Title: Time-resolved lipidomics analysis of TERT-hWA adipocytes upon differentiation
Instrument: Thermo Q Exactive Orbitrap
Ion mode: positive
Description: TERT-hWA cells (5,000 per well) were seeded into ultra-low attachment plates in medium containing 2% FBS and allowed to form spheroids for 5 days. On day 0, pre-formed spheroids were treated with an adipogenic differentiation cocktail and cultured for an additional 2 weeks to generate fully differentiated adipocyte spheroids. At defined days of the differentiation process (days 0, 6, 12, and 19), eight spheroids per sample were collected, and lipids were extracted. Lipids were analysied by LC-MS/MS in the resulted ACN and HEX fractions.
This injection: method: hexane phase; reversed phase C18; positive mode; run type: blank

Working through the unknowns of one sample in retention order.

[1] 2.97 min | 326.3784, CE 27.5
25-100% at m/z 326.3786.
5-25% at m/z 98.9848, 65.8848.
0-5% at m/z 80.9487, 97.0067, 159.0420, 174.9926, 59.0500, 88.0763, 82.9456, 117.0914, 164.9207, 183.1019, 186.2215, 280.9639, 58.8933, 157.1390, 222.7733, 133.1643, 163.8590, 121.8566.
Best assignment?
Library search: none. No confident formula. Small ions: 117.0914 C6H13O2+, 88.0763 C4H10NO+.

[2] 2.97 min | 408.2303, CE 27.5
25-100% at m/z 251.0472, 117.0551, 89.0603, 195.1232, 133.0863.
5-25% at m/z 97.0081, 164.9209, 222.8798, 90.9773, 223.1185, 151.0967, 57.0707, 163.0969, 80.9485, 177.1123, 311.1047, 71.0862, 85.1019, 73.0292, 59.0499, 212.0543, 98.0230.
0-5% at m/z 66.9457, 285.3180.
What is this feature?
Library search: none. No confident formula. Small ions: 163.0969 C7H15O4+, 151.0967 C6H15O4+, 133.0863 C6H13O3+, 117.0551 C5H9O3+, 89.0603 C4H9O2+. Possible markers: 133.0863 (polyethylene glycol unit), 89.0603 (polyethylene glycol unit). The spectrum may be mixed.

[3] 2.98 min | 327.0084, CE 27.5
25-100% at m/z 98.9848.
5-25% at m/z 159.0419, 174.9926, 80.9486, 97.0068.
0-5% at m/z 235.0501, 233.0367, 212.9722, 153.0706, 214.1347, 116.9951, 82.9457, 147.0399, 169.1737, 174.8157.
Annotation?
Ion formula probably C9H19Cl3O4P+. The spectrum may be mixed.

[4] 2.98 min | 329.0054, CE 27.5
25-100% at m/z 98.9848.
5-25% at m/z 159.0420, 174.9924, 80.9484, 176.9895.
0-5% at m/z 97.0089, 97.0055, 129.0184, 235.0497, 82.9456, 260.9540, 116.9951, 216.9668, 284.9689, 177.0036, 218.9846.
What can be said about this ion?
Ion formula probably C9H19Cl3O4P+. What was isolated is the M+2 isotope of that ion.

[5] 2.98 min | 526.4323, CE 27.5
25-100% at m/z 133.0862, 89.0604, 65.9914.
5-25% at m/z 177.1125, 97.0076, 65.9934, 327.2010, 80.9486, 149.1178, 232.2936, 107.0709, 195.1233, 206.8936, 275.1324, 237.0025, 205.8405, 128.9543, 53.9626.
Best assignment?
Ion C27H60NO8+, likely [M+NH4]+ of C27H56O8; structure open. Class: Organooxygen compounds.
Possible structures for C27H56O8 [M+NH4]+ (probability): CCCCCCCCCCCCCOCCOCCOCCOCCOCCOCCOCCO (0.27); CC(C)CCCCCCCCCCOCCOCCOCCOCCOCCOCCOCCO (0.07); CCCCCCCCCCCC(C)OCCOCCOCCOCCOCCOCCOCCO (in silico) (0.04); not listed (0.62)
Annotated peaks: 107.0709 C4H11O3+; 149.1178 C7H17O3+; 195.1233 C8H19O5+

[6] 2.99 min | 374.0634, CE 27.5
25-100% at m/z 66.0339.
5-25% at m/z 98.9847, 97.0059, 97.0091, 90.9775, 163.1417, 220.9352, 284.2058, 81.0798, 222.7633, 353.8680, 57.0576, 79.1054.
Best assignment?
Likely inorganic or metal-containing ion. A better scan would help confirm this.

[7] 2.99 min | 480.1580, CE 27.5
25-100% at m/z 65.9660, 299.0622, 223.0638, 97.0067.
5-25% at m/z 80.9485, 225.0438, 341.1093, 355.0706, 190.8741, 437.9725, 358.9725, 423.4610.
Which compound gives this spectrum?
Ion formula probably C23H25F3N3O3S+. This ion alone may not settle the call.
Annotated peaks: 299.0622 C16H13NO3S+•; 341.1093 C19H19NO3S+•

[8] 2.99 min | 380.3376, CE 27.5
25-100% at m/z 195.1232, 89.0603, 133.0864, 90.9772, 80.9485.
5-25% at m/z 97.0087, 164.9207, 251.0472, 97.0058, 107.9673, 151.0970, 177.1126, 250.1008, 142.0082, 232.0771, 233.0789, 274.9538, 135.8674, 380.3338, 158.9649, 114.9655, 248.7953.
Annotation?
[M+NH4]+ of C20H42O5; a weak lead is 3,6,9,12-Tetraoxatetracosan-1-ol, CCCCCCCCCCCCOCCOCCOCCOCCO or something close to it. Class: Organooxygen compounds. A better scan would help confirm this.
Possible structures for C20H42O5 [M+NH4]+ (probability): 3,6,9,12-Tetraoxatetracosan-1-ol, CCCCCCCCCCCCOCCOCCOCCOCCO (0.65); 2-[2-[2-(2-dodecan-2-yloxyethoxy)ethoxy]ethoxy]ethanol, CCCCCCCCCCC(C)OCCOCCOCCOCCO (0.08); 2-[2-[2-(2-dodecan-3-yloxyethoxy)ethoxy]ethoxy]ethanol, CCCCCCCCCC(CC)OCCOCCOCCOCCO (0.05); not listed (0.22)
Annotated peaks: 151.0970 C6H15O4+; 195.1232 C8H19O5+; 380.3338 precursor

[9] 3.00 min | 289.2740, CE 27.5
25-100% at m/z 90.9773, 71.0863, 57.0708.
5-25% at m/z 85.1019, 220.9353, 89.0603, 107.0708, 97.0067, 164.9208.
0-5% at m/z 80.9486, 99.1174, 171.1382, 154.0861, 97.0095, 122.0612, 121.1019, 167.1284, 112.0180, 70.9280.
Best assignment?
Ion C17H37O3+, likely [M+H]+ of C17H36O3; structure open. Some main peaks are unassigned, so the spectrum may be mixed. The spectrum may be mixed.

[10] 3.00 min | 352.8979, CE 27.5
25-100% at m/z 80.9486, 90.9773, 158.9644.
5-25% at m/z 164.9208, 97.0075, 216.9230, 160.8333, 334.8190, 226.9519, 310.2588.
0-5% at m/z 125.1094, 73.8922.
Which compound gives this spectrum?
Likely inorganic or metal-containing ion.

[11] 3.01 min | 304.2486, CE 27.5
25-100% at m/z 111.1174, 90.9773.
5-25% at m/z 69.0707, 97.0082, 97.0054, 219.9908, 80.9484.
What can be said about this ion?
Likely 2,2,4-Trimethyl-1,3-pentadienol diisobutyrate, CC(C)C(=O)OCC(C)(C)C(OC(=O)C(C)C)C(C)C (C16H30O4, [M+NH4]+). Class: Carboxylic acids and derivatives. A better scan would help confirm this.
Possible structures for C16H30O4 [M+NH4]+ (probability): 2,2,4-Trimethyl-1,3-pentadienol diisobutyrate, CC(C)C(=O)OCC(C)(C)C(OC(=O)C(C)C)C(C)C (0.83); not listed (0.17)
Annotated peaks: 69.0707 C5H9+; 111.1174 C8H15+

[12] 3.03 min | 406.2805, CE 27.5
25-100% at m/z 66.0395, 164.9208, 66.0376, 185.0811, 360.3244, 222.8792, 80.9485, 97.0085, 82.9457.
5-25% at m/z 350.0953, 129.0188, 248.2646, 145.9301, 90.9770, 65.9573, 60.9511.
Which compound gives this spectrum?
Ion formula probably C20H40NO7+. The call may need more than this one scan. Some main peaks are unassigned, so the spectrum may be mixed.

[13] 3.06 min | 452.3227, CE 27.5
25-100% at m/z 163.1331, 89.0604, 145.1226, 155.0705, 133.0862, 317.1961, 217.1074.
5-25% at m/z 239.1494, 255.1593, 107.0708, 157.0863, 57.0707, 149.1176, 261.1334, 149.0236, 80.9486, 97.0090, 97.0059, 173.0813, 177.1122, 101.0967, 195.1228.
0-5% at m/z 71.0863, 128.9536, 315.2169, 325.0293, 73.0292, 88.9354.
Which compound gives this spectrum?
Likely Bis[2-(2-butoxyethoxy)ethyl] hexandioate, CCCCOCCOCCOC(=O)CCCCC(=O)OCCOCCOCCCC (C22H42O8, [M+NH4]+).
Possible structures for C22H42O8 [M+NH4]+ (probability): Bis[2-(2-butoxyethoxy)ethyl] hexandioate, CCCCOCCOCCOC(=O)CCCCC(=O)OCCOCCOCCCC (0.71); not listed (0.29)
Annotated peaks: 57.0707 C4H9+ (*CCCC); 71.0863 C5H11+; 73.0292 C3H5O2+; 89.0604 C4H9O2+; 101.0967 C6H13O+ (*CCOCCCC); 107.0708 C4H11O3+; 133.0862 C6H13O3+; 145.1226 C8H17O2+ (*CCOCCOCCCC); 149.0236 C8H5O3+; 149.1176 C7H17O3+; 155.0705 C8H11O3+; 157.0863 C8H13O3+; 163.1331 C8H19O3+ (*OCCOCCOCCCC); 173.0813 C8H13O4+; 177.1122 C8H17O4+; 195.1228 C8H19O5+; 217.1074 C10H17O5+; 239.1494 C10H23O6+

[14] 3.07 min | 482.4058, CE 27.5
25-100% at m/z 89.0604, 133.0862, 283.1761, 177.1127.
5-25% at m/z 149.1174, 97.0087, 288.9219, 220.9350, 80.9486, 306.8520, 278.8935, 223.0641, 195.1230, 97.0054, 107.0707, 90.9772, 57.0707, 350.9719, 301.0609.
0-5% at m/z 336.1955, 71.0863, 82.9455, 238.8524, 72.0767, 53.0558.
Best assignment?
Ion C25H56NO7+, likely [M+NH4]+ of C25H52O7; structure open. Class: Organooxygen compounds.
Possible structures for C25H52O7 [M+NH4]+ (probability): CCCCCCCCCCCCCOCCOCCOCCOCCOCCOCCO (0.27); CCCCCCCCCCCC(C)OCCOCCOCCOCCOCCOCCO (in silico) (0.08); not listed (0.65)
Annotated peaks: 57.0707 C4H9+; 71.0863 C5H11+; 107.0707 C4H11O3+; 149.1174 C7H17O3+; 195.1230 C8H19O5+; 283.1761 C12H27O7+

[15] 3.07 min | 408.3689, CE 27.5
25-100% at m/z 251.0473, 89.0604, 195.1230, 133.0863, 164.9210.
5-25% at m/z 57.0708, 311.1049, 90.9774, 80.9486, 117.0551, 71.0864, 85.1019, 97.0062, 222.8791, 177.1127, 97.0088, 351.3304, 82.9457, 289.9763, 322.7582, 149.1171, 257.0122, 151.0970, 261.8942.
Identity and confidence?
Ion formula probably C22H50NO5+. The spectrum may be mixed.
Possible structures for C22H46O5 [M+NH4]+ (probability): 2-[2-[2-(2-tetradecoxyethoxy)ethoxy]ethoxy]ethanol, CCCCCCCCCCCCCCOCCOCCOCCOCCO (0.39); CCCCCCCCCCCCC(C)OCCOCCOCCOCCO (in silico) (0.03); not listed (0.58)
Annotated peaks: 57.0708 C4H9+; 71.0864 C5H11+; 85.1019 C6H13+; 117.0551 C5H9O3+; 149.1171 C7H17O3+; 151.0970 C6H15O4+; 195.1230 C8H19O5+

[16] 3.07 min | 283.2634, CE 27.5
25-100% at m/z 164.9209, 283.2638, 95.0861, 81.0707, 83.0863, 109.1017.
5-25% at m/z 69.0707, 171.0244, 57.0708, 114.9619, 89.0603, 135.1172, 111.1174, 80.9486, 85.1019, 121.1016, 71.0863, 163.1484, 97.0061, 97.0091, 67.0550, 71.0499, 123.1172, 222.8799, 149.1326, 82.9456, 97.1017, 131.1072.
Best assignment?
Ion C18H35O2+, likely [M+H]+ of C18H34O2; structure open.
Annotated peaks: 57.0708 C4H9+; 67.0550 C5H7+; 69.0707 C5H9+; 71.0499 C4H7O+; 71.0863 C5H11+; 81.0707 C6H9+; 83.0863 C6H11+; 85.1019 C6H13+; 95.0861 C7H11+; 97.1017 C7H13+; 109.1017 C8H13+; 111.1174 C8H15+; 121.1016 C9H13+; 123.1172 C9H15+; 131.1072 C7H15O2+; 135.1172 C10H15+; 149.1326 C11H17+; 283.2638 precursor

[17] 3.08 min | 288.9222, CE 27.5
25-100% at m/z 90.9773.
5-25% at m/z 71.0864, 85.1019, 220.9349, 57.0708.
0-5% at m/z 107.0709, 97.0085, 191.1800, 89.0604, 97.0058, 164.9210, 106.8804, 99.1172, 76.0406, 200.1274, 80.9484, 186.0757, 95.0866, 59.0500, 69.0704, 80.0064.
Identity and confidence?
Likely inorganic or metal-containing ion. A better scan would help confirm this. The spectrum may be mixed.

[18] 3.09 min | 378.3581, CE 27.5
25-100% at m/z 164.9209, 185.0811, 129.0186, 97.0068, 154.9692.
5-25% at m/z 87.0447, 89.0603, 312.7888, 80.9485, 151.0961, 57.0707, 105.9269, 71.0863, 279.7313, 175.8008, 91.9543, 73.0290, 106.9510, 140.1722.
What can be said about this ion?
Ion formula probably C21H48NO4+. Some main peaks are unassigned, so the spectrum may be mixed. The spectrum may be mixed.

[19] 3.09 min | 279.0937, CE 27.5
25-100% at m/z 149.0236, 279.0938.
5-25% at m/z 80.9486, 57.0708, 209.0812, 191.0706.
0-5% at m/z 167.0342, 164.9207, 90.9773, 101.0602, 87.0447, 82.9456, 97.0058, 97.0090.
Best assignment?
Ion formula probably C18H16OP+. Some main peaks are unassigned, so the spectrum may be mixed. The spectrum may be mixed.
